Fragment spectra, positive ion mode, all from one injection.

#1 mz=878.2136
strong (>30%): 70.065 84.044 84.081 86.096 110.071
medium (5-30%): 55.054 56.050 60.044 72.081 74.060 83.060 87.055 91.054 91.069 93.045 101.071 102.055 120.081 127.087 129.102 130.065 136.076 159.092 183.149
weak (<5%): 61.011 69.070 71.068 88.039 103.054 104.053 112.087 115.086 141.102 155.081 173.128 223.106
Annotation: Fragments with one fitting formula: 159.092 C10H11N2+, 136.076 C8H10NO+, 130.065 C9H8N+, 129.102 C6H13N2O+, 127.087 C6H11N2O+, 120.081 C8H10N+, 110.071 C5H8N3+, 102.055 C4H8NO2+, 101.071 C4H9N2O+, 93.045 C5H5N2+, 91.054 C7H7+, 87.055 C3H7N2O+, 86.096 C5H12N+, 84.081 C5H10N+, 84.044 C4H6NO+, 83.060 C4H7N2+, 74.060 C3H8NO+, 72.081 C4H10N+, 70.065 C4H8N+, 60.044 C2H6NO+, 56.050 C3H6N+, 55.054 C4H7+. Formula: undetermined. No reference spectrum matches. It comes off at 5.0 min.

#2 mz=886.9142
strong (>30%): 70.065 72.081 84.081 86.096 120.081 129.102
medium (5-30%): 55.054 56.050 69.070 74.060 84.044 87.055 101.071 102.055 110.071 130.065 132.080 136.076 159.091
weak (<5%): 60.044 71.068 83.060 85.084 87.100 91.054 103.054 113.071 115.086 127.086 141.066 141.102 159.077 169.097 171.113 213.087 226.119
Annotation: Fragments with one fitting formula: 159.091 C10H11N2+, 136.076 C8H10NO+, 132.080 C9H10N+, 130.065 C9H8N+, 129.102 C6H13N2O+, 120.081 C8H10N+, 110.071 C5H8N3+, 102.055 C4H8NO2+, 101.071 C4H9N2O+, 87.055 C3H7N2O+, 86.096 C5H12N+, 84.081 C5H10N+, 84.044 C4H6NO+, 74.060 C3H8NO+, 72.081 C4H10N+, 70.065 C4H8N+, 69.070 C5H9+, 56.050 C3H6N+, 55.054 C4H7+. Formula: undetermined. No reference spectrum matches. It comes off at 5.0 min.

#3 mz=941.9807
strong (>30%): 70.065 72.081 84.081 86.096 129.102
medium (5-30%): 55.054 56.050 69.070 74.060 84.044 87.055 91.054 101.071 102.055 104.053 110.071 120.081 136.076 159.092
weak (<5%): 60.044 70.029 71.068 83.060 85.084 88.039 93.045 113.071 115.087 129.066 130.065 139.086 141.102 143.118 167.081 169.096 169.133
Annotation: Fragments with one fitting formula: 159.092 C10H11N2+, 136.076 C8H10NO+, 129.102 C6H13N2O+, 120.081 C8H10N+, 110.071 C5H8N3+, 102.055 C4H8NO2+, 101.071 C4H9N2O+, 91.054 C7H7+, 87.055 C3H7N2O+, 86.096 C5H12N+, 84.081 C5H10N+, 84.044 C4H6NO+, 74.060 C3H8NO+, 72.081 C4H10N+, 70.065 C4H8N+, 69.070 C5H9+, 56.050 C3H6N+, 55.054 C4H7+. Formula: undetermined. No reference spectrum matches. It comes off at 5.0 min.

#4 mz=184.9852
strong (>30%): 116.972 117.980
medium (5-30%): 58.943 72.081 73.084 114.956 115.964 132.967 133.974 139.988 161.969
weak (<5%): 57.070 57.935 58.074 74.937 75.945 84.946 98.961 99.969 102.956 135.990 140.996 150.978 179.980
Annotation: Reads as inorganic or metal-containing ion. It comes off at 5.0 min.

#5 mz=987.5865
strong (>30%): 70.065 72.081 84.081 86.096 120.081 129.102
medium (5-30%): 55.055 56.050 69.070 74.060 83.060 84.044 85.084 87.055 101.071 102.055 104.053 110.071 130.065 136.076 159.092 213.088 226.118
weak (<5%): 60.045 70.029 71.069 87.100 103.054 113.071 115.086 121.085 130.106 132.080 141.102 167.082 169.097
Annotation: Fragments with one fitting formula: 159.092 C10H11N2+, 136.076 C8H10NO+, 130.065 C9H8N+, 129.102 C6H13N2O+, 120.081 C8H10N+, 110.071 C5H8N3+, 102.055 C4H8NO2+, 101.071 C4H9N2O+, 87.055 C3H7N2O+, 86.096 C5H12N+, 84.081 C5H10N+, 84.044 C4H6NO+, 83.060 C4H7N2+, 74.060 C3H8NO+, 72.081 C4H10N+, 70.065 C4H8N+, 69.070 C5H9+, 56.050 C3H6N+, 55.055 C4H7+. Formula: undetermined. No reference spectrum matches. It comes off at 5.0 min.

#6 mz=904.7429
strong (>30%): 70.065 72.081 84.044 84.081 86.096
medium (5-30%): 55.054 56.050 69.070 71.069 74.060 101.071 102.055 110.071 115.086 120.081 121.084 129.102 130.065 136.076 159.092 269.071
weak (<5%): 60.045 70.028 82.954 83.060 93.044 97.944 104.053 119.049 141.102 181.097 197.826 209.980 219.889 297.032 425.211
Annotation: Fragments with one fitting formula: 159.092 C10H11N2+, 136.076 C8H10NO+, 130.065 C9H8N+, 129.102 C6H13N2O+, 120.081 C8H10N+, 115.086 C5H11N2O+, 110.071 C5H8N3+, 102.055 C4H8NO2+, 101.071 C4H9N2O+, 86.096 C5H12N+, 84.081 C5H10N+, 84.044 C4H6NO+, 74.060 C3H8NO+, 72.081 C4H10N+, 70.065 C4H8N+, 69.070 C5H9+, 56.050 C3H6N+, 55.054 C4H7+. Formula: undetermined. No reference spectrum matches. It comes off at 5.0 min.

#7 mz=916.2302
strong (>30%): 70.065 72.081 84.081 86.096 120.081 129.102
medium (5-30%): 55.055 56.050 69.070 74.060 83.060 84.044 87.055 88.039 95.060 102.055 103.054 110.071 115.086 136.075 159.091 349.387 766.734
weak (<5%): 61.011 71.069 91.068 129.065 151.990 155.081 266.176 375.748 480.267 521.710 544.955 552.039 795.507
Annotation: Fragments with one fitting formula: 159.091 C10H11N2+, 136.075 C8H10NO+, 129.102 C6H13N2O+, 120.081 C8H10N+, 115.086 C5H11N2O+, 110.071 C5H8N3+, 103.054 C8H7+, 102.055 C4H8NO2+, 95.060 C5H7N2+, 88.039 C3H6NO2+, 87.055 C3H7N2O+, 86.096 C5H12N+, 84.081 C5H10N+, 84.044 C4H6NO+, 83.060 C4H7N2+, 74.060 C3H8NO+, 72.081 C4H10N+, 70.065 C4H8N+, 69.070 C5H9+, 56.050 C3H6N+, 55.055 C4H7+. Formula: undetermined. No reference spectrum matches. It comes off at 5.0 min.

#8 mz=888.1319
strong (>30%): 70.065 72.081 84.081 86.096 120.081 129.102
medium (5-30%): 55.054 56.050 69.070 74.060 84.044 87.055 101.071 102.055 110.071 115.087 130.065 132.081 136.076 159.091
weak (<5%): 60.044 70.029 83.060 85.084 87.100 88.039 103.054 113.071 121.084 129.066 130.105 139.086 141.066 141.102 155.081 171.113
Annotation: Fragments with one fitting formula: 159.091 C10H11N2+, 136.076 C8H10NO+, 132.081 C9H10N+, 130.065 C9H8N+, 129.102 C6H13N2O+, 120.081 C8H10N+, 115.087 C5H11N2O+, 110.071 C5H8N3+, 102.055 C4H8NO2+, 101.071 C4H9N2O+, 87.055 C3H7N2O+, 86.096 C5H12N+, 84.081 C5H10N+, 84.044 C4H6NO+, 74.060 C3H8NO+, 72.081 C4H10N+, 70.065 C4H8N+, 69.070 C5H9+, 56.050 C3H6N+, 55.054 C4H7+. Formula: undetermined. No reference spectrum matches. It comes off at 5.0 min.

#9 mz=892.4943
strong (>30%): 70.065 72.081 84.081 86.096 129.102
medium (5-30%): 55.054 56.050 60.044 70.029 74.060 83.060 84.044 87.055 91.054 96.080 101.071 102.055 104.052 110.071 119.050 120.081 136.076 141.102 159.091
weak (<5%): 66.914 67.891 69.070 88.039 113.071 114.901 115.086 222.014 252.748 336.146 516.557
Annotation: Fragments with one fitting formula: 159.091 C10H11N2+, 136.076 C8H10NO+, 129.102 C6H13N2O+, 120.081 C8H10N+, 110.071 C5H8N3+, 102.055 C4H8NO2+, 101.071 C4H9N2O+, 96.080 C6H10N+, 91.054 C7H7+, 87.055 C3H7N2O+, 86.096 C5H12N+, 84.081 C5H10N+, 84.044 C4H6NO+, 83.060 C4H7N2+, 74.060 C3H8NO+, 72.081 C4H10N+, 70.065 C4H8N+, 70.029 C3H4NO+, 60.044 C2H6NO+, 56.050 C3H6N+, 55.054 C4H7+. Formula: undetermined. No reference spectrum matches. It comes off at 5.0 min.

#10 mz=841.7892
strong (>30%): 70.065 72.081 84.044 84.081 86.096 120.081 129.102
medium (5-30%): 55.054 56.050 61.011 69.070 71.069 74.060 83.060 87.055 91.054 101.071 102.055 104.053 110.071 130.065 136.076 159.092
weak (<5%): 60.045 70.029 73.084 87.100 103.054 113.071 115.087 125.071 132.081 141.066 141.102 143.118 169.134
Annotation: Fragments with one fitting formula: 159.092 C10H11N2+, 136.076 C8H10NO+, 130.065 C9H8N+, 129.102 C6H13N2O+, 120.081 C8H10N+, 110.071 C5H8N3+, 102.055 C4H8NO2+, 101.071 C4H9N2O+, 91.054 C7H7+, 87.055 C3H7N2O+, 86.096 C5H12N+, 84.081 C5H10N+, 84.044 C4H6NO+, 83.060 C4H7N2+, 74.060 C3H8NO+, 72.081 C4H10N+, 70.065 C4H8N+, 69.070 C5H9+, 56.050 C3H6N+, 55.054 C4H7+. Formula: undetermined. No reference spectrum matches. It comes off at 5.0 min.

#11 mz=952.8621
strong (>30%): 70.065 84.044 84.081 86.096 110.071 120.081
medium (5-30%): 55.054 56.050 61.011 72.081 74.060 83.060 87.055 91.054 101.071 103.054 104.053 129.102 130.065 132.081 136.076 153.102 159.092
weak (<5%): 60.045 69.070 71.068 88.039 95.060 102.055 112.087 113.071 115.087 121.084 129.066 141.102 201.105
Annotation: Fragments with one fitting formula: 159.092 C10H11N2+, 153.102 C8H13N2O+, 136.076 C8H10NO+, 132.081 C9H10N+, 130.065 C9H8N+, 129.102 C6H13N2O+, 120.081 C8H10N+, 110.071 C5H8N3+, 103.054 C8H7+, 101.071 C4H9N2O+, 91.054 C7H7+, 87.055 C3H7N2O+, 86.096 C5H12N+, 84.081 C5H10N+, 84.044 C4H6NO+, 83.060 C4H7N2+, 74.060 C3H8NO+, 72.081 C4H10N+, 70.065 C4H8N+, 56.050 C3H6N+, 55.054 C4H7+. Formula: undetermined. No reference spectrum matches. It comes off at 5.0 min.

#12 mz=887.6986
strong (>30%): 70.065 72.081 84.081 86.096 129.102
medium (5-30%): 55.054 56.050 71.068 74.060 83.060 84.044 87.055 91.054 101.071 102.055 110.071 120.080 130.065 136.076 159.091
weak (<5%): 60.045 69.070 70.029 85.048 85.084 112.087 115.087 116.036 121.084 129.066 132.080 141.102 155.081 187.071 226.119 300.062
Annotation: Fragments with one fitting formula: 159.091 C10H11N2+, 136.076 C8H10NO+, 130.065 C9H8N+, 129.102 C6H13N2O+, 120.080 C8H10N+, 110.071 C5H8N3+, 102.055 C4H8NO2+, 101.071 C4H9N2O+, 91.054 C7H7+, 87.055 C3H7N2O+, 86.096 C5H12N+, 84.081 C5H10N+, 84.044 C4H6NO+, 83.060 C4H7N2+, 74.060 C3H8NO+, 72.081 C4H10N+, 70.065 C4H8N+, 56.050 C3H6N+, 55.054 C4H7+. Formula: undetermined. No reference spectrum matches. It comes off at 5.0 min.

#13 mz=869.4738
strong (>30%): 70.065 [C4H8N+] 84.081 [C5H10N+] 86.096 [C5H12N+] 110.071 [C5H8N3+]
medium (5-30%): 55.055 [C4H7+] 56.050 [C3H6N+] 72.081 [C4H10N+] 84.044 [C4H6NO+] 88.039 [C3H6NO2+] 91.054 [C7H7+] 102.055 [C4H8NO2+] 120.081 [C8H10N+] 129.102 [C6H13N2O+] 130.065 [C9H8N+] 136.076 [C8H10NO+] 159.092 [C10H11N2+]
weak (<5%): 61.011 69.070 [C5H9+] 71.069 74.060 [C3H8NO+] 83.060 [C4H7N2+] 85.084 87.055 87.100 101.071 [C4H9N2O+] 103.054 104.053 112.087 [C5H10N3+] 119.049 [C8H7O+] 132.081 143.118 153.103 159.079 170.060 181.098 183.149
Annotation: Best ion formula, uncertain: C43H65N8O11+. This ion alone may not settle the call. It comes off at 5.0 min.

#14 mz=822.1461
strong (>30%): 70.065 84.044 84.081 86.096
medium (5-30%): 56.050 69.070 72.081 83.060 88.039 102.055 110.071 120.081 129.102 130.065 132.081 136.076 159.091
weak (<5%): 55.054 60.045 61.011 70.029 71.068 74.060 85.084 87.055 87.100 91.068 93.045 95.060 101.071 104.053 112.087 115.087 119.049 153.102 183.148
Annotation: Fragments with one fitting formula: 159.091 C10H11N2+, 136.076 C8H10NO+, 132.081 C9H10N+, 130.065 C9H8N+, 129.102 C6H13N2O+, 120.081 C8H10N+, 110.071 C5H8N3+, 102.055 C4H8NO2+, 88.039 C3H6NO2+, 86.096 C5H12N+, 84.081 C5H10N+, 84.044 C4H6NO+, 83.060 C4H7N2+, 72.081 C4H10N+, 70.065 C4H8N+, 69.070 C5H9+, 56.050 C3H6N+. Formula: undetermined. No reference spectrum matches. It comes off at 5.0 min.

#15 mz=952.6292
strong (>30%): 70.065 [C4H8N+] 72.081 [C4H10N+] 84.044 [C4H6NO+] 84.081 [C5H10N+] 86.096 [C5H12N+] 110.071 [C5H8N3+] 120.081 [C8H10N+] 129.102 [C6H13N2O+]
medium (5-30%): 55.054 [C4H7+] 56.050 [C3H6N+] 60.045 [C2H6NO+] 61.011 70.029 [C3H4NO+] 74.060 [C3H8NO+] 83.060 [C4H7N2+] 87.055 [C3H7N2O+] 91.054 [C7H7+] 101.071 [C4H9N2O+] 102.055 [C4H8NO2+] 104.053 112.087 [C5H10N3+] 115.086 [C5H11N2O+] 136.076 [C8H10NO+] 153.102 [C8H13N2O+] 159.092 [C10H11N2+] 186.123 [C8H16N3O2+] 201.105
weak (<5%): 69.070 [C5H9+] 71.068 103.054 [C8H7+] 121.084 129.066 [C5H9N2O2+] 130.065 [C9H8N+] 132.081 141.066 221.128 [C12H17N2O2+]
Annotation: Best ion formula, uncertain: C48H86N7O12+. This ion alone may not settle the call. It comes off at 5.0 min.

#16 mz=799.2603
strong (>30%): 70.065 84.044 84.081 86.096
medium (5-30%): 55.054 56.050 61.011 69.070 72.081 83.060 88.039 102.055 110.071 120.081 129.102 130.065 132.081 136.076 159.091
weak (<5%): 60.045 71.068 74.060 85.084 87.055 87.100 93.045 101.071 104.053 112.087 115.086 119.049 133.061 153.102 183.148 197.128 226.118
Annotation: Fragments with one fitting formula: 159.091 C10H11N2+, 136.076 C8H10NO+, 132.081 C9H10N+, 130.065 C9H8N+, 129.102 C6H13N2O+, 120.081 C8H10N+, 110.071 C5H8N3+, 102.055 C4H8NO2+, 88.039 C3H6NO2+, 86.096 C5H12N+, 84.081 C5H10N+, 84.044 C4H6NO+, 83.060 C4H7N2+, 72.081 C4H10N+, 70.065 C4H8N+, 69.070 C5H9+, 56.050 C3H6N+, 55.054 C4H7+. Formula: undetermined. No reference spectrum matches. It comes off at 5.0 min.

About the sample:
Species: Mus musculus
Mass spectrometer: Q Exactive
Material: feces
Genotype: wild type
Extract: 70% methanol
Project: BAAT knockout mouse metabolome
Keywords: Mouse, bile acid, BAAT
MassIVE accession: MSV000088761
